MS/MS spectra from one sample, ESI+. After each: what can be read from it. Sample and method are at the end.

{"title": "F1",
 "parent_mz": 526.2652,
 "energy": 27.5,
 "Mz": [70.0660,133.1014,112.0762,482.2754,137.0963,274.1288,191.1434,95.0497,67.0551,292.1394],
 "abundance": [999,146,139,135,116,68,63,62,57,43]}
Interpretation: Best ion formula, uncertain: C26H40NO10+.
Annotated peaks: 482.2754: C25H40NO8+ (CO2 lost); 292.1394: C12H22NO7+; 274.1288: C12H20NO6+; 191.1434: C13H19O+; 137.0963: C9H13O+; 133.1014: C10H13+; 112.0762: C6H10NO+; 95.0497: C6H7O+; 70.0660: C4H8N+; 67.0551: C5H7+

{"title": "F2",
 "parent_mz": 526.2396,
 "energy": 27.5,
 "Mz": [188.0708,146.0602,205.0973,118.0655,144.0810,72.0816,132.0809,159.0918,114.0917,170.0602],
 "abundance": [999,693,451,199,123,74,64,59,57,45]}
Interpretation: Candidate ion formulas, none certain: C24H36N3O10+ (88% of fragment height). Fragments with one fitting formula: 159.0918 C10H11N2+, 144.0810 C10H10N+, 132.0809 C9H10N+, 118.0655 C8H8N+, 114.0917 C6H12NO+.

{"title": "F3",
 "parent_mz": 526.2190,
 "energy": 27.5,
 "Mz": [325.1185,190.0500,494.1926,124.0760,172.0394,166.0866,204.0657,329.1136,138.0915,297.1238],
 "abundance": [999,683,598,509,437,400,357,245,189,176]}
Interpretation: C27H32N3O8+; most likely C27H31N3O8 as [M+H]+. No structure assigned.
Annotated peaks: 494.1926: C26H28N3O7+ (CH4O lost); 329.1136: C17H17N2O5+; 325.1185: C18H17N2O4+; 297.1238: C17H17N2O3+; 204.0657: C11H10NO3+; 190.0500: C10H8NO3+; 172.0394: C10H6NO2+; 166.0866: C9H12NO2+; 138.0915: C8H12NO+; 124.0760: C7H10NO+

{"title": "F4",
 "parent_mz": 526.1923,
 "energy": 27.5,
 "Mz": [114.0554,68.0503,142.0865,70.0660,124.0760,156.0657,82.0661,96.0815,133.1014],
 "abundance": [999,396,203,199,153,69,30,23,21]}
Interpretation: Best ion formula, uncertain: C24H32NO12+.
Annotated peaks: 156.0657: C7H10NO3+; 142.0865: C7H12NO2+; 124.0760: C7H10NO+; 114.0554: C5H8NO2+; 70.0660: C4H8N+; 68.0503: C4H6N+

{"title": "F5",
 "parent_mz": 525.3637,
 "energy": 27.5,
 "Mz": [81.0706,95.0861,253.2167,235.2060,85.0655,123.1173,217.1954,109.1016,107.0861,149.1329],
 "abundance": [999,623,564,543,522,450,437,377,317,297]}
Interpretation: Fragments with one fitting formula: 149.1329 C11H17+, 123.1173 C9H15+, 109.1016 C8H13+, 107.0861 C8H11+, 95.0861 C7H11+.

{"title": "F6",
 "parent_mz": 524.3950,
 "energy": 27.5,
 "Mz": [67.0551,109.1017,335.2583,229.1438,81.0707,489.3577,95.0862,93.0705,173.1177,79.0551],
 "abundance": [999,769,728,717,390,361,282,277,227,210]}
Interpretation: Best ion formula, uncertain: C30H54NO6+.
Annotated peaks: 489.3577: C30H49O5+ (H2O + NH3 lost); 335.2583: C21H35O3+; 229.1438: C12H21O4+; 173.1177: C9H17O3+; 109.1017: C8H13+; 95.0862: C7H11+; 93.0705: C7H9+; 81.0707: C6H9+; 79.0551: C6H7+; 67.0551: C5H7+

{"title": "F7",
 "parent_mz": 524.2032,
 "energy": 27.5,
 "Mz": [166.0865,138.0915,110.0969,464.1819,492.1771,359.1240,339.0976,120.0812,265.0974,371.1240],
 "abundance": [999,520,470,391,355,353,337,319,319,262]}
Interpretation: C27H30N3O8+; most likely C27H29N3O8 as [M+H]+. No structure assigned.
Annotated peaks: 492.1771: C26H26N3O7+ (CH4O lost); 464.1819: C25H26N3O6+ (C2H4O2 lost); 371.1240: C19H19N2O6+; 359.1240: C18H19N2O6+; 339.0976: C18H15N2O5+; 265.0974: C16H13N2O2+; 166.0865: C9H12NO2+; 138.0915: C8H12NO+; 120.0812: C8H10N+; 110.0969: C7H12N+

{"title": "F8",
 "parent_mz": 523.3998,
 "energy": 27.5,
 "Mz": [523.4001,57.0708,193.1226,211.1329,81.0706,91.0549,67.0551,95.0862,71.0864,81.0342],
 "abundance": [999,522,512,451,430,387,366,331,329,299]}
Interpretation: Best ion formula, uncertain: C31H55O6+.
Annotated peaks: 523.4001: precursor; 211.1329: C12H19O3+; 193.1226: C12H17O2+; 95.0862: C7H11+; 91.0549: C7H7+; 81.0706: C6H9+; 81.0342: C5H5O+; 71.0864: C5H11+; 67.0551: C5H7+; 57.0708: C4H9+

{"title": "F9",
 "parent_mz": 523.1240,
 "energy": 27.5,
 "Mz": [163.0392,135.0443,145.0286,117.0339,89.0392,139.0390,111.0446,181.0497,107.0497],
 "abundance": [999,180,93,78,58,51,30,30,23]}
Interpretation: Best ion formula, uncertain: C27H23O11+.
Annotated peaks: 163.0392: C9H7O3+; 145.0286: C9H5O2+; 139.0390: C7H7O3+; 135.0443: C8H7O2+; 117.0339: C8H5O+; 89.0392: C7H5+

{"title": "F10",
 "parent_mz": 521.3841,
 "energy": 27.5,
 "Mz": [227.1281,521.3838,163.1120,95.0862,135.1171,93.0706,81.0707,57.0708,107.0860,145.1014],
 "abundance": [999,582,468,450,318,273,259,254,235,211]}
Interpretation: Best ion formula, uncertain: C31H53O6+.
Annotated peaks: 521.3838: precursor; 227.1281: C12H19O4+; 163.1120: C11H15O+; 145.1014: C11H13+; 135.1171: C10H15+; 107.0860: C8H11+; 95.0862: C7H11+; 93.0706: C7H9+; 81.0707: C6H9+; 57.0708: C4H9+

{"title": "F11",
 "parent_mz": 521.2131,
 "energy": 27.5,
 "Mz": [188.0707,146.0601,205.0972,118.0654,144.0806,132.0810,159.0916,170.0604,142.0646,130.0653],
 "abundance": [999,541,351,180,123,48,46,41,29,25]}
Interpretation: Candidate ion formulas, none certain: C25H33N2O10+ (79% of fragment height). Assuming C25H33N2O10+: peaks explained: 205.0972 C11H13N2O2+, 188.0707 C11H10NO2+, 170.0604 C11H8NO+, 159.0916 C10H11N2+, 146.0601 C9H8NO+, 144.0806 C10H10N+, 132.0810 C9H10N+, 118.0654 C8H8N+.

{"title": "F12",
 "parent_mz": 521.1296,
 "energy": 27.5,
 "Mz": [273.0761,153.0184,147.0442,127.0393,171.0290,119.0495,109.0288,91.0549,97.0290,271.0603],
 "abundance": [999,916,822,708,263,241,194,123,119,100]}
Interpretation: [M+H]+ of C24H24O13; a weak lead is O=C(O)CC(=O)OCC1OC(Oc2cc(O)c3c(c2)OC(c2ccc(O)cc2)CC3=O)C(O)C(O)C1O or something close to it. Likely class: Flavonoids.
Annotated peaks: 273.0761: C15H13O5+; 271.0603: C15H11O5+; 171.0290: C7H7O5+; 153.0184: C7H5O4+; 147.0442: C9H7O2+; 127.0393: C6H7O3+; 119.0495: C8H7O+; 109.0288: C6H5O2+; 97.0290: C5H5O2+; 91.0549: C7H7+
Chance of each structure for C24H24O13 [M+H]+: O=C(O)CC(=O)OCC1OC(Oc2cc(O)c3c(c2)OC(c2ccc(O)cc2)CC3=O)C(O)C(O)C1O, p=18%; something else, p=82%

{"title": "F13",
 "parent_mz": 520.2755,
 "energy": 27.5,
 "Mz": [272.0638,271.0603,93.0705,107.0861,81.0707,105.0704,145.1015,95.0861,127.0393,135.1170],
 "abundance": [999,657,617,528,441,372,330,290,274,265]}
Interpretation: C24H42NO11+; most likely C24H38O11 as [M+NH4]+. No structure assigned.
Annotated peaks: 271.0603: C15H11O5+; 145.1015: C11H13+; 135.1170: C10H15+; 127.0393: C6H7O3+; 107.0861: C8H11+; 105.0704: C8H9+; 95.0861: C7H11+; 93.0705: C7H9+; 81.0707: C6H9+

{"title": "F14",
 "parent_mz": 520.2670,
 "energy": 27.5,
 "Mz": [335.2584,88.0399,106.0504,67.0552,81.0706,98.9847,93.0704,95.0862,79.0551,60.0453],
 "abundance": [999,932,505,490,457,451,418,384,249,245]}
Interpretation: Likely the lipid LPS 18:3 (C24H42NO9P, [M+H]+).
Annotated peaks: 335.2584: C21H35O3+; 106.0504: C3H8NO3+; 98.9847: H4O4P+; 95.0862: C7H11+; 93.0704: C7H9+; 88.0399: C3H6NO2+; 81.0706: C6H9+; 79.0551: C6H7+; 67.0552: C5H7+; 60.0453: C2H6NO+

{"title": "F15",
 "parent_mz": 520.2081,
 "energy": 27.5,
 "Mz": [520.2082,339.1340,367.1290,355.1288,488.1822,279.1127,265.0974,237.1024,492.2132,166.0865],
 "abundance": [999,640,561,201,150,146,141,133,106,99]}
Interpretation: Best ion formula, uncertain: C28H30N3O7+.
Annotated peaks: 520.2082: precursor; 492.2132: C27H30N3O6+ (CO lost); 488.1822: C27H26N3O6+ (CH4O lost); 367.1290: C20H19N2O5+; 355.1288: C19H19N2O5+; 339.1340: C19H19N2O4+; 279.1127: C17H15N2O2+; 265.0974: C16H13N2O2+; 237.1024: C15H13N2O+; 166.0865: C9H12NO2+

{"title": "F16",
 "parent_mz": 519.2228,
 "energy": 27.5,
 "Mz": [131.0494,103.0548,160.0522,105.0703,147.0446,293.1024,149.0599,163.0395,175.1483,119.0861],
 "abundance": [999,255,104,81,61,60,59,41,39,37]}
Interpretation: C27H35O10+; most likely C27H34O10 as [M+H]+. No structure assigned.
Annotated peaks: 293.1024: C15H17O6+; 163.0395: C9H7O3+; 160.0522: C10H8O2+•; 149.0599: C9H9O2+; 147.0446: C9H7O2+; 131.0494: C9H7O+; 105.0703: C8H9+; 103.0548: C8H7+

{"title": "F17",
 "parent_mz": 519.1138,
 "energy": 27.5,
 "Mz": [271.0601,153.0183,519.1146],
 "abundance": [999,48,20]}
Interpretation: [M+H]+ of C24H22O13; probably O=C(O)CC(=O)OCC1OC(Oc2cc(O)c3c(=O)cc(-c4ccc(O)cc4)oc3c2)C(O)C(O)C1O or a near isomer.
Annotated peaks: 519.1146: precursor; 271.0601: C15H11O5+; 153.0183: C7H5O4+

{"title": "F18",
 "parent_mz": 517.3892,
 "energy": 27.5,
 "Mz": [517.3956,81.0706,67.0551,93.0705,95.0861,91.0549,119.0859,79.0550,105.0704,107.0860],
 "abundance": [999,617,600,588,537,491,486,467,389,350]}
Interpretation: Fragments with one fitting formula: 119.0859 C9H11+, 107.0860 C8H11+, 105.0704 C8H9+, 95.0861 C7H11+, 93.0705 C7H9+, 91.0549 C7H7+. Possible markers: 91.0549 (benzyl or tropylium).

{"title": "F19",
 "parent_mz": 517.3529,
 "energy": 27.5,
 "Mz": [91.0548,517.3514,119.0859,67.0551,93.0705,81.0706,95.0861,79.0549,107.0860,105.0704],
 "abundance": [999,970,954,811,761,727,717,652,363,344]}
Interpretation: Best ion formula, uncertain: C31H49O6+.
Annotated peaks: 517.3514: precursor; 119.0859: C9H11+; 107.0860: C8H11+; 105.0704: C8H9+; 95.0861: C7H11+; 93.0705: C7H9+; 91.0548: C7H7+; 81.0706: C6H9+; 79.0549: C6H7+; 67.0551: C5H7+

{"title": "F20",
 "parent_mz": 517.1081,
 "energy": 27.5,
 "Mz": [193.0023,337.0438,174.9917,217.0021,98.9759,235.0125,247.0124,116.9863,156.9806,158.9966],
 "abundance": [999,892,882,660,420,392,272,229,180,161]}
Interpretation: Mass differences fit C12H20O10 to 193.0023.

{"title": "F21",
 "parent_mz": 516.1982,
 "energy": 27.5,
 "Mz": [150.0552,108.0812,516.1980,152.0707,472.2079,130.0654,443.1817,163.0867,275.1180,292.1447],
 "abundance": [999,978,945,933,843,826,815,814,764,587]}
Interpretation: C25H30N3O9+; most likely C25H29N3O9 as [M+H]+. No structure assigned.
Annotated peaks: 516.1980: precursor; 472.2079: C24H30N3O7+ (CO2 lost); 443.1817: C23H27N2O7+ (C2H3NO2 lost); 292.1447: C18H18N3O+; 275.1180: C18H15N2O+; 163.0867: C9H11N2O+; 152.0707: C8H10NO2+; 150.0552: C8H8NO2+; 130.0654: C9H8N+; 108.0812: C7H10N+
Chance of each structure for C25H29N3O9 [M+H]+: Cc1ncc(COC2OC(CO)C(O)C(O)C2O)c(C2NC(C(=O)O)Cc3c2[nH]c2ccccc32)c1O (in silico), p=21%; something else, p=79%

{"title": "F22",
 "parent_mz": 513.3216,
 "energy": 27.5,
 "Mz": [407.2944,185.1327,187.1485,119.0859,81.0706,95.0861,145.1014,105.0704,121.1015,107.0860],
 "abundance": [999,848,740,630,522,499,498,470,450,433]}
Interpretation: Best ion formula, uncertain: C31H45O6+.
Annotated peaks: 407.2944: C28H39O2+; 187.1485: C14H19+; 185.1327: C14H17+; 145.1014: C11H13+; 121.1015: C9H13+; 119.0859: C9H11+; 107.0860: C8H11+; 105.0704: C8H9+; 95.0861: C7H11+; 81.0706: C6H9+

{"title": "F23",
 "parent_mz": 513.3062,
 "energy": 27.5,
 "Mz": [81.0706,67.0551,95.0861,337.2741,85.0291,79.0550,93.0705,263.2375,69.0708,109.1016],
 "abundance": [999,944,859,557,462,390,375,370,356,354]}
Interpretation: [M+H-H2O]+ of C27H46O10; a weak lead is CCCCCCCCC=CCCCCCCCC(=O)OCC(O)COC(=O)CC(O)(CC(=O)O)C(=O)O or something close to it. Likely class: Fatty Acyls.
Annotated peaks: 337.2741: C21H37O3+; 263.2375: C18H31O+; 109.1016: C8H13+; 95.0861: C7H11+; 93.0705: C7H9+; 85.0291: C4H5O2+; 81.0706: C6H9+; 79.0550: C6H7+; 69.0708: C5H9+; 67.0551: C5H7+

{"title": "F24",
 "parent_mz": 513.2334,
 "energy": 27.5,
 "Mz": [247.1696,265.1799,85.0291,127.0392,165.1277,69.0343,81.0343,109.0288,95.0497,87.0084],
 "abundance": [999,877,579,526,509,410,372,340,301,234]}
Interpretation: Best ion formula, uncertain: C25H37O11+.
Annotated peaks: 265.1799: C16H25O3+; 247.1696: C16H23O2+; 165.1277: C11H17O+; 127.0392: C6H7O3+; 109.0288: C6H5O2+; 95.0497: C6H7O+; 87.0084: C3H3O3+; 85.0291: C4H5O2+; 81.0343: C5H5O+; 69.0343: C4H5O+

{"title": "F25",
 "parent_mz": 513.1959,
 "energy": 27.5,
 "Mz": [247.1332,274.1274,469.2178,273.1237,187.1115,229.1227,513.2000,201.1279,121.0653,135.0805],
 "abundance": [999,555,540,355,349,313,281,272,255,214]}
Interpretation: Fragments with one fitting formula: 135.0805 C9H11O+, 121.0653 C8H9O+.

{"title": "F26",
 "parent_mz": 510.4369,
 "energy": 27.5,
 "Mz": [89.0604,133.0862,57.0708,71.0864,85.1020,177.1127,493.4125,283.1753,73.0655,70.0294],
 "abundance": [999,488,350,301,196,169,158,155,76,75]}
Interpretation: [M+NH4]+ of C27H56O7; a weak lead is CCCCCCCCCCCCCCCOCCOCCOCCOCCOCCOCCO or something close to it. Likely class: Organooxygen compounds.
Annotated peaks: 493.4125: C27H57O7+ (NH3 lost); 283.1753: C12H27O7+; 85.1020: C6H13+; 73.0655: C4H9O+; 71.0864: C5H11+; 57.0708: C4H9+
Chance of each structure for C27H56O7 [M+NH4]+: CCCCCCCCCCCCCCCOCCOCCOCCOCCOCCOCCO, p=56%; something else, p=44%

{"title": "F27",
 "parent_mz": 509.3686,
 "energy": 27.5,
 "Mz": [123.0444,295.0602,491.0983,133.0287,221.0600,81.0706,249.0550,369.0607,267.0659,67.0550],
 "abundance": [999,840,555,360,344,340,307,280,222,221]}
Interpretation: Fragments with one fitting formula: 123.0444 C7H7O2+.

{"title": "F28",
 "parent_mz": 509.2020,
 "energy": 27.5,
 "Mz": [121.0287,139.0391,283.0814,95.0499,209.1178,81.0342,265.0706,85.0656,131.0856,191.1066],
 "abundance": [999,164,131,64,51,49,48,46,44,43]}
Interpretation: C25H33O11+; most likely C25H32O11 as [M+H]+. No structure assigned. Likely class: Fatty Acyls.
Annotated peaks: 283.0814: C13H15O7+; 265.0706: C13H13O6+; 209.1178: C12H17O3+; 191.1066: C12H15O2+; 139.0391: C7H7O3+; 131.0856: C10H11+; 121.0287: C7H5O2+; 95.0499: C6H7O+; 85.0656: C5H9O+; 81.0342: C5H5O+
Chance of each structure for C25H32O11 [M+H]+: O=C(O)CC1CCC(=O)C1CC=CCCOC1OC(COC(=O)c2ccc(O)cc2)C(O)C(O)C1O (in silico), p=17%; something else, p=83%

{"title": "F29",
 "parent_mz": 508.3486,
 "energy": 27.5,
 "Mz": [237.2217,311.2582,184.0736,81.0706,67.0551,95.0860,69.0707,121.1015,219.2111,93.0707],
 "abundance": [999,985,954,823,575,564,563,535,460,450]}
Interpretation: Fragments with one fitting formula: 121.1015 C9H13+, 95.0860 C7H11+.

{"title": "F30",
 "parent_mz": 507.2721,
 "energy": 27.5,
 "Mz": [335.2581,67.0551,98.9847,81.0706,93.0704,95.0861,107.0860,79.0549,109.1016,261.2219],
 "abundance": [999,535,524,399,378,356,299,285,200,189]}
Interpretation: Fragments with one fitting formula: 109.1016 C8H13+, 107.0860 C8H11+, 95.0861 C7H11+, 93.0704 C7H9+, 79.0549 C6H7+.

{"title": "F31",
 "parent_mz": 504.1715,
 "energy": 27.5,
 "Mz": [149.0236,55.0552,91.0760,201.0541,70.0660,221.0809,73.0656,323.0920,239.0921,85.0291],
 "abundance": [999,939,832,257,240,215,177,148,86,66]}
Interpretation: Best ion formula, uncertain: C21H30NO13+.
Annotated peaks: 323.0920: C19H15O5+; 239.0921: C12H15O5+; 221.0809: C12H13O4+; 149.0236: C8H5O3+; 91.0760: C4H11O2+; 85.0291: C4H5O2+; 73.0656: C4H9O+; 70.0660: C4H8N+; 55.0552: C4H7+

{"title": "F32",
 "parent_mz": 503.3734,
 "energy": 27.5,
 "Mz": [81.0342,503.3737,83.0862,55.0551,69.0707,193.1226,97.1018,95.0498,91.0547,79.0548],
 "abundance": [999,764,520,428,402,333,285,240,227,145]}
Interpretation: Fragments with one fitting formula: 97.1018 C7H13+, 95.0498 C6H7O+, 91.0547 C7H7+, 81.0342 C5H5O+, 79.0548 C6H7+. Possible markers: 91.0547 (benzyl or tropylium).

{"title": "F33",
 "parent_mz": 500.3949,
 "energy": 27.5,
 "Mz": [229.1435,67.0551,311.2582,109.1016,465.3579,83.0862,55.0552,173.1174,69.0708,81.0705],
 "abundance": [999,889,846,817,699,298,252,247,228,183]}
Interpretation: C28H54NO6+; most likely C28H50O6 as [M+NH4]+. No structure assigned. Likely class: Glycerolipids.
Annotated peaks: 465.3579: C28H49O5+ (H2O + NH3 lost); 311.2582: C19H35O3+; 229.1435: C12H21O4+; 173.1174: C9H17O3+; 109.1016: C8H13+; 83.0862: C6H11+; 81.0705: C6H9+; 69.0708: C5H9+; 67.0551: C5H7+; 55.0552: C4H7+

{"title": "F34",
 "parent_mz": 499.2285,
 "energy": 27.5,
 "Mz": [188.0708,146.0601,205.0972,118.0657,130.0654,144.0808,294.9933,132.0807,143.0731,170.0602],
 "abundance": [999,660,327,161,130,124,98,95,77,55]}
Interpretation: Candidate ion formulas, none certain: C23H35N2O10+ (86% of fragment height). Assuming C23H35N2O10+: fragment formulas: 205.0972 C11H13N2O2+, 188.0708 C11H10NO2+, 170.0602 C11H8NO+, 146.0601 C9H8NO+, 144.0808 C10H10N+, 132.0807 C9H10N+, 130.0654 C9H8N+, 118.0657 C8H8N+.

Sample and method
Study organism: Perilla frutescens
Mass spectrometer: Q Exactive
Dataset: Reference metabolome of Perilla frutescens, several tissues, redundant spectra removed
